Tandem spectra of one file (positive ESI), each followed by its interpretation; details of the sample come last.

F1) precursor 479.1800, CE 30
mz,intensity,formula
76.0224,4,
98.0966,16,C6H12N+
116.1077,4,
130.0508,2,
144.1015,100,C7H14NO2+
145.1062,4,
162.0215,8,
179.0490,23,
189.0323,5,
233.0591,27,
286.1239,9,
304.1321,2,
308.0889,11,
332.1261,4,
Result: Ion C18H31N4O9S+, likely [M+H]+ of C18H30N4O9S; structure open. tR 207 s.

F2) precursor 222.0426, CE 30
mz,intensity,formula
57.0708,13,C4H9+
58.0663,14,C3H8N+
76.0223,42,C2H6NS+
86.0606,24,C4H8NO+
101.0234,90,C4H5O3+
122.0274,81,C3H8NO2S+
149.0231,17,
158.0262,100,
161.0965,23,
161.9610,32,
177.1287,29,
178.1234,24,
186.0226,23,C7H8NO3S+
204.0320,21,
Result: Ion C7H12NO5S+, likely [M+H]+ of C7H11NO5S; structure open. Class: Carboxylic acids and derivatives. tR 207 s.
Structure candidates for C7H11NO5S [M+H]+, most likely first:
O=C(O)CCC(=O)NC(CS)C(=O)O (in silico) (0.20)
not listed (0.80)

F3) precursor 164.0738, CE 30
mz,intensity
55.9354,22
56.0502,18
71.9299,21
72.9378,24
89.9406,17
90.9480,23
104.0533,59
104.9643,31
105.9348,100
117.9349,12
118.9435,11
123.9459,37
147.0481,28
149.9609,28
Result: Best ion formula, uncertain: C6H14NO2S+. Much of the strong signal is not assigned to this ion. tR 210 s.

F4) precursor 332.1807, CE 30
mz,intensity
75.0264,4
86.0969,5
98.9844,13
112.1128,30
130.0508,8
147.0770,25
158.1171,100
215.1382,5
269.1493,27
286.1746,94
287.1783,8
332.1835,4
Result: Ion C14H26N3O6+, likely [M+H]+ of C14H25N3O6; structure open. tR 213 s.

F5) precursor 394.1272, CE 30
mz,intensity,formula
76.0224,29,C2H6NS+
84.0454,7,C4H6NO+
142.0322,31,C6H8NOS+
144.0113,7,C5H6NO2S+
156.0647,100,
162.0216,30,
170.0271,32,C7H8NO2S+
179.0490,22,
184.0602,21,C8H10NO4+
199.0532,6,
216.0869,23,C9H14NO5+
245.0579,30,
291.0670,21,
319.0952,8,
Result: Ion C14H24N3O8S+, likely [M+H]+ of C14H23N3O8S; structure open. Class: Carboxylic acids and derivatives. tR 215 s.
Structure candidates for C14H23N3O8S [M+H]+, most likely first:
COC(=O)C(C)NC(CCC(=O)NC(CS)C(=O)NCC(=O)O)C(=O)O (in silico) (0.12)
CC(CC(=O)O)NC(CCC(=O)NC(CS)C(=O)NCC(=O)O)C(=O)O (in silico) (0.04)
not listed (0.84)

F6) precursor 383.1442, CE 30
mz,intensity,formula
70.0972,28,
74.9906,5,
89.9373,5,
130.0508,10,C5H8NO3+
130.9699,5,
162.0918,43,C10H12NO+
165.0544,17,C9H9O3+
208.0967,100,C11H14NO3+
209.0999,12,
243.9557,5,
337.1414,70,C16H21N2O6+
Result: Ion C17H23N2O8+, likely [M+H]+ of C17H22N2O8; structure open. Class: Carboxylic acids and derivatives. tR 218 s.

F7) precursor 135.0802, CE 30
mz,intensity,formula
72.9384,18,
84.9603,100,
88.8630,14,
91.0551,59,C7H7+
95.0501,38,C6H7O+
107.0491,80,C7H7O+
129.0703,15,
135.0802,72,C9H11O+ precursor
Result: The ion is C9H11O+. tR 229 s.

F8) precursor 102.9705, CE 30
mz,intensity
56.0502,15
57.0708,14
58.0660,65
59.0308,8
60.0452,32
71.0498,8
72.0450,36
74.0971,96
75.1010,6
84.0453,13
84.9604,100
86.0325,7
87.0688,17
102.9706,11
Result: Neutral losses: H2O to 84.9604. tR 230 s.

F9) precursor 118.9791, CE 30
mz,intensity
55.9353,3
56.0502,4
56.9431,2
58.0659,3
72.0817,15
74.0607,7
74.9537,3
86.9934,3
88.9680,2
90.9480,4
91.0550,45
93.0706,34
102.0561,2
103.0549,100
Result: Likely inorganic or metal-containing ion. This scan alone may not settle the call. tR 232 s.

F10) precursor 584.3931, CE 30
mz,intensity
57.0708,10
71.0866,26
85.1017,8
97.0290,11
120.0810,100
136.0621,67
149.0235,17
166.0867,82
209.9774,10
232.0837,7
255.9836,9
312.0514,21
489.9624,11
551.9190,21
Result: By mass alone: 149.0235 C8H5O3+, 136.0621 C5H6N5+, 120.0810 C8H10N+, 97.0290 C5H5O2+, 85.1017 C6H13+. Often a marker: 149.0235 (phthalate), 136.0621 (protonated adenine), 120.0810 (phenylalanine immonium); isomers are possible. tR 235 s.

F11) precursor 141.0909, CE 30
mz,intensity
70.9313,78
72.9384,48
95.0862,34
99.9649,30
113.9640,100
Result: Best ion formula, uncertain: C8H13O2+. Much of the strong signal is not assigned to this ion. tR 236 s.

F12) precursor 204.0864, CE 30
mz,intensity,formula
84.0453,17,C4H6NO+
86.0969,8,C5H12N+
102.0561,9,C4H8NO2+
109.0656,12,C7H9O+
112.1129,7,
126.0557,23,C6H8NO2+
128.9505,21,
132.1017,8,C6H14NO2+
138.0557,24,C7H8NO2+
144.0652,100,C6H10NO3+
158.1190,10,
161.0965,13,
162.0764,10,C6H12NO4+
169.0868,13,
Result: Ion C8H14NO5+, likely [M+H]+ of C8H13NO5; structure open. tR 239 s.
Structure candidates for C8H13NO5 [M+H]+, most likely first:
N2-Acetyl-aminoadipate, CC(=O)NC(CCCC(=O)O)C(=O)O (0.21)
not listed (0.79)

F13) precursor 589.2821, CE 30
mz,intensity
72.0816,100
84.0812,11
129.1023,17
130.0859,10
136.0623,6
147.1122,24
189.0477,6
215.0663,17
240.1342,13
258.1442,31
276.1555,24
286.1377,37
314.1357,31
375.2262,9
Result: By mass alone: 136.0623 C5H6N5+, 129.1023 C6H13N2O+, 84.0812 C5H10N+. tR 248 s.

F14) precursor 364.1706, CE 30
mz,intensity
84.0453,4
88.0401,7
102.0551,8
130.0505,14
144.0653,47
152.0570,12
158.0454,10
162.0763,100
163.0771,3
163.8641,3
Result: By mass alone: 158.0454 C6H8NO4+, 130.0505 C5H8NO3+, 102.0551 C4H8NO2+, 88.0401 C3H6NO2+. tR 248 s.

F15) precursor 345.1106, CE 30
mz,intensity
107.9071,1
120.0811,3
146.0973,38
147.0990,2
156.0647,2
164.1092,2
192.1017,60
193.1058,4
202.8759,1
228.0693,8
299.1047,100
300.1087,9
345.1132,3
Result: Ion C14H21N2O6S+, likely [M+H]+ of C14H20N2O6S; structure open. tR 261 s.

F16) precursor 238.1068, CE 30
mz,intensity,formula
120.0810,100,C8H10N+
121.0845,14,
146.0972,5,C10H12N+
192.1016,23,C11H14NO2+
193.1057,1,
238.1066,1,C12H16NO4+ precursor
Result: Tentatively N-lactoyl-phenylalanine, CC(O)C(=O)NC(Cc1ccccc1)C(=O)O (C12H15NO4, [M+H]+). Class: Carboxylic acids and derivatives. tR 266 s.
Structure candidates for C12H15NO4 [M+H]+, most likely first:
N-lactoyl-phenylalanine, CC(O)C(=O)NC(Cc1ccccc1)C(=O)O (0.55)
not listed (0.45)

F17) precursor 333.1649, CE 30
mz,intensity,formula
84.0812,4,
86.0977,4,
98.9853,8,
102.0551,3,
112.1127,44,C7H14N+
120.0811,5,C8H10N+
148.0614,3,
158.1186,97,C8H16NO2+
159.1213,3,
239.9966,2,
269.1496,5,C13H21N2O4+
287.1598,100,
288.1640,11,
Result: Ion C14H25N2O7+, likely [M+H]+ of C14H24N2O7; structure open. Class: Carboxylic acids and derivatives. tR 268 s.
Structure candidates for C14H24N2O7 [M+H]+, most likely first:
CC(C)CC(NC(C)C(=O)NC(CCC(=O)O)C(=O)O)C(=O)O (in silico) (0.12)
CCC(C)C(NC(C)C(=O)NC(CCC(=O)O)C(=O)O)C(=O)O (in silico) (0.05)
not listed (0.83)

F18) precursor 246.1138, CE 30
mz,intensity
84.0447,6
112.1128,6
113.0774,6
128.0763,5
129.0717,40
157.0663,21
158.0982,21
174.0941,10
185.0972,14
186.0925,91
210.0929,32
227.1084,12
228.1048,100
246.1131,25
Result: Neutral losses: H2O to 228.1048, 2 H2O to 210.0929. By mass alone: 84.0447 C4H6NO+. tR 270 s.

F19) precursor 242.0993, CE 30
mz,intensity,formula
69.0706,1,C5H9+
112.0376,9,C3H7NNaO2+
153.0525,9,C6H10NaO3+
171.0621,1,
224.0904,9,C9H15NNaO4+
225.0929,1,
242.1013,100,C9H17NNaO5+ precursor
Result: [M+Na]+ of C9H17NO5, probably pantothenic acid, CC(C)(CO)C(O)C(=O)NCCC(=O)O. tR 271 s.
Structure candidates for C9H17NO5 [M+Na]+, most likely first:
pantothenic acid, CC(C)(CO)C(O)C(=O)NCCC(=O)O (0.85)
not listed (0.15)

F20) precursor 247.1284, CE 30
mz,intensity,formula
84.0453,10,C4H6NO+
86.0969,64,C5H12N+
88.0401,56,C3H6NO2+
112.1128,10,C7H14N+
132.1017,100,C6H14NO2+
141.1023,25,C7H13N2O+
158.1170,13,
166.0868,41,C9H12NO2+
183.1139,13,C9H15N2O2+
186.0921,12,
187.1080,27,C8H15N2O3+
201.1222,64,
212.0910,29,
228.1043,12,
Result: [M+H]+ of C10H18N2O5; a weak lead is aspartylleucine, CC(C)CC(NC(=O)C(N)CC(=O)O)C(=O)O or something close to it. Class: Carboxylic acids and derivatives. tR 276 s.
Structure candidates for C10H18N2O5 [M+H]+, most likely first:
aspartylleucine, CC(C)CC(NC(=O)C(N)CC(=O)O)C(=O)O (0.64)
Asp-Ile, CCC(C)C(NC(=O)C(N)CC(=O)O)C(=O)O (0.08)
not listed (0.28)

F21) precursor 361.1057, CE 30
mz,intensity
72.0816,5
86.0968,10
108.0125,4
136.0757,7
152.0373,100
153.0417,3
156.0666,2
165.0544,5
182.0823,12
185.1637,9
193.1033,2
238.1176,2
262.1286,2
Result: By mass alone: 136.0757 C8H10NO+, 86.0968 C5H12N+. tR 284 s.

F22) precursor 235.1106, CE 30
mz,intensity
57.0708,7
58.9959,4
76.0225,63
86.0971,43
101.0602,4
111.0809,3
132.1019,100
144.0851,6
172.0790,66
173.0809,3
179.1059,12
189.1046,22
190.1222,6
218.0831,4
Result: By mass alone: 132.1019 C6H14NO2+, 86.0971 C5H12N+. Often a marker: 86.0971 (leucine or isoleucine immonium); isomers are possible. tR 288 s.

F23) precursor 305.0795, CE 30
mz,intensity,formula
69.9828,6,
84.0453,2,
109.0591,2,
111.1175,3,
128.0692,2,
156.0664,100,C7H10NO3+
170.1870,2,
184.0602,8,C8H10NO4+
185.0805,2,
291.9213,2,
Result: Ion C11H17N2O6S+, likely [M+H]+ of C11H16N2O6S; structure open. Class: Carboxylic acids and derivatives. tR 289 s.

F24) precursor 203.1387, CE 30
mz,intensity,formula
86.0968,100,C5H12N+
87.1004,3,
95.0167,3,
97.0653,4,
109.0656,3,
115.0763,2,
125.0593,2,
126.0561,3,
129.1385,3,
138.0559,3,
144.9982,2,
161.0965,5,
169.0868,3,
203.1391,5,C9H19N2O3+ precursor
Result: Ion C9H19N2O3+, likely [M+H]+ of C9H18N2O3; structure open. Class: Carboxylic acids and derivatives. tR 290 s.

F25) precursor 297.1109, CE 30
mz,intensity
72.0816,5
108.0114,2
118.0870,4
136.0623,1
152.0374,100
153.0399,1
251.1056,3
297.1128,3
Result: Ion C10H21N2O6S+, likely [M+H]+ of C10H20N2O6S; structure open. tR 294 s.

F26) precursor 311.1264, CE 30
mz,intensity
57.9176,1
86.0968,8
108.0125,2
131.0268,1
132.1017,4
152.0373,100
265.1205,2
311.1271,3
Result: Ion C11H23N2O6S+, likely [M+H]+ of C11H22N2O6S; structure open. tR 294 s.

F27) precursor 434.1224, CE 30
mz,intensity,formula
57.0709,54,C4H9+
71.0862,95,C5H11+
85.1018,66,C6H13+
127.0390,16,C6H7O3+
149.0231,73,C8H5O3+
162.0216,25,
179.0489,27,
184.0438,98,C8H10NO2S+
185.0275,34,C8H9O3S+
202.0536,28,C8H12NO3S+
203.0487,23,C7H11N2O3S+
231.0439,52,C8H11N2O4S+
287.0677,100,C14H11N2O5+
359.0900,19,
Result: Best ion formula, uncertain: C16H24N3O9S+. This spectrum alone may not be enough to confirm it. tR 295 s.

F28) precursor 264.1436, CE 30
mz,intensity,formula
103.0390,41,C4H7O3+
109.0656,15,C7H9O+
121.1022,17,C9H13+
127.0757,20,C7H11O2+
131.0496,12,C9H7O+
145.0860,31,C7H13O3+
169.0867,100,C9H13O3+
175.0873,46,
177.1265,27,
183.1024,26,C10H15O3+
200.0723,76,
201.0737,31,
211.0987,16,
230.2205,12,
Result: Ion C11H22NO6+, likely [M+NH4]+ of C11H18O6; structure open. tR 301 s.

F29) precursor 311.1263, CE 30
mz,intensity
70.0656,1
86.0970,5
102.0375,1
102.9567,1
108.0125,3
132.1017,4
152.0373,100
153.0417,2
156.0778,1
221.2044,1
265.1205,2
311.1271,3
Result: Ion C11H23N2O6S+, likely [M+H]+ of C11H22N2O6S; structure open. tR 315 s.

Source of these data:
Organism: Homo sapiens
Mass spectrometer: Agilent 6545 QTOF
This injection: material: breast cancer cells; strain: MDA-MB-231; genotype: control (empty vector); extract: 80% methanol; chromatography: Reversed phase; Agilent InfityLab Poroshell 120 SB-C18 (100 x 2.1mm, 2.7um)
Data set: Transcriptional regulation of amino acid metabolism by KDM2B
